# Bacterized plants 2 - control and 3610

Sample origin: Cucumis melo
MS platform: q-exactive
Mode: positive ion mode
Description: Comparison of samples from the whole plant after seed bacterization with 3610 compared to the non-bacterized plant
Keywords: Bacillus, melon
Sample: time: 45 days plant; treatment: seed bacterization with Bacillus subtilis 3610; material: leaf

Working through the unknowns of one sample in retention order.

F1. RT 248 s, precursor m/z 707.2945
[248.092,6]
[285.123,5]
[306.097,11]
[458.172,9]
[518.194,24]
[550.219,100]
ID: Formula candidates: C37H47N4O6S2+ (91% of fragment height).

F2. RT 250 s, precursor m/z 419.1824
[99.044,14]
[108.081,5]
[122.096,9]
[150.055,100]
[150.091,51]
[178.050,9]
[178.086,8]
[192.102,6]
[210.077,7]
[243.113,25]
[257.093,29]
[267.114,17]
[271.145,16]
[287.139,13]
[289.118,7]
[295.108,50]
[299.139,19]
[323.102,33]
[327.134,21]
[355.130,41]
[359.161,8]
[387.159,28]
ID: By mass alone: 150.091 C9H12NO+, 122.096 C8H12N+, 99.044 C5H7O2+. Formula candidates: C21H27N2O7+ (87% of fragment height).

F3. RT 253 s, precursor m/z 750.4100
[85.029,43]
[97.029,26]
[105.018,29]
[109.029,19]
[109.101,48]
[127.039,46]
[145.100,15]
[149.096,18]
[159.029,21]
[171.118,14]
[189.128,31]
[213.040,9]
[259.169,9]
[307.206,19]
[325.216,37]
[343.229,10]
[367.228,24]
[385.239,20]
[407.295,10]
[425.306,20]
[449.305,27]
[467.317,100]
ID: C39H60NO13+; most likely C39H56O13 as [M+NH4]+. No structure assigned.
Peak formulas, by exact mass: m/z 85.029 C4H5O2+; m/z 97.029 C5H5O2+; m/z 105.018 C3H5O4+; m/z 109.029 C6H5O2+; m/z 109.101 C8H13+; m/z 127.039 C6H7O3+; m/z 145.100 C11H13+; m/z 149.096 C10H13O+; m/z 159.029 C6H7O5+; m/z 189.128 C13H17O+; m/z 213.040 C9H9O6+; m/z 259.169 C17H23O2+; m/z 307.206 C22H27O+; m/z 325.216 C22H29O2+; m/z 367.228 C24H31O3+; m/z 385.239 C24H33O4+; m/z 407.295 C28H39O2+; m/z 425.306 C28H41O3+; m/z 449.305 C30H41O3+; m/z 467.317 C30H43O4+
Candidates for C39H56O13 [M+NH4]+, with the chance of each: CC(C)=CC1CC(C)(O)C2C(CC3(C)C4CC=C5C(CC(OC6OC(COC(=O)CC(=O)O)C(O)C(O)C6O)C(=O)C5(C)C)C4(C)C(=O)CC23C)O1 (in silico), p=0.17; other, p=0.83

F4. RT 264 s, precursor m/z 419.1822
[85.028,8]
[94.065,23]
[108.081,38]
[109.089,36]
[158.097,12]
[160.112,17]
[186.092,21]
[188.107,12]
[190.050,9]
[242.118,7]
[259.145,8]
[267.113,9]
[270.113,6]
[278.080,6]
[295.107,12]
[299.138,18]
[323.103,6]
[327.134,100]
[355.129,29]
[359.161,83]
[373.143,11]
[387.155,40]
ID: Tentative composition C21H27N2O7+.
Peak formulas, by exact mass: m/z 85.028 C4H5O2+; m/z 94.065 C6H8N+; m/z 108.081 C7H10N+; m/z 158.097 C11H12N+; m/z 160.112 C11H14N+; m/z 186.092 C12H12NO+; m/z 188.107 C12H14NO+; m/z 190.050 C10H8NO3+; m/z 242.118 C15H16NO2+; m/z 259.145 C15H19N2O2+; m/z 267.113 C16H15N2O2+; m/z 270.113 C16H16NO3+; m/z 299.138 C14H21NO6+•; m/z 323.103 C18H15N2O4+ loss of C3H12O3; m/z 327.134 C18H19N2O4+ loss of C3H8O3; m/z 355.129 C19H19N2O5+ loss of C2H8O2; m/z 359.161 C19H23N2O5+ loss of C2H4O2; m/z 387.155 C20H23N2O6+ loss of CH4O

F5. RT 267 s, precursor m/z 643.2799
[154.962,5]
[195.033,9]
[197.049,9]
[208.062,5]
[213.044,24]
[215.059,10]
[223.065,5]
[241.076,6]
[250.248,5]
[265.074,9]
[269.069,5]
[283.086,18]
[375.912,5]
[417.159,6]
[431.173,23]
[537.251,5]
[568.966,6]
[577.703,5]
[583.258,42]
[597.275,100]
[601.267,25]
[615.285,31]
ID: Neutral losses: CO to 615.285, CH2O2 to 597.275, C2H4O2 to 583.258.

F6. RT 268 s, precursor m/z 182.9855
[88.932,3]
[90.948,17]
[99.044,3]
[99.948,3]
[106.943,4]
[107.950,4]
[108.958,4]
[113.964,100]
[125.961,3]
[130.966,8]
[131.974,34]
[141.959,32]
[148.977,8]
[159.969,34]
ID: Reads as inorganic or metal-containing ion.

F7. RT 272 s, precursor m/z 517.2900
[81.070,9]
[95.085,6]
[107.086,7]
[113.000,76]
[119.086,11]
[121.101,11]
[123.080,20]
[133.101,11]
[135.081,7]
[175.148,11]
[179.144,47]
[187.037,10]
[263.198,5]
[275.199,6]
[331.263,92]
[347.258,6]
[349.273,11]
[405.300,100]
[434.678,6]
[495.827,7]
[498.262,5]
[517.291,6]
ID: By mass alone: 135.081 C9H11O+, 133.101 C10H13+, 123.080 C8H11O+, 121.101 C9H13+, 119.086 C9H11+, 107.086 C8H11+, 95.085 C7H11+, 81.070 C6H9+.

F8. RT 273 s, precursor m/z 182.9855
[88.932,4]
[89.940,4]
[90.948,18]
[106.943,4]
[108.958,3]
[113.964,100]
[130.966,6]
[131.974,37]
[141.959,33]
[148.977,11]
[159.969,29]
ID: Reads as inorganic or metal-containing ion.
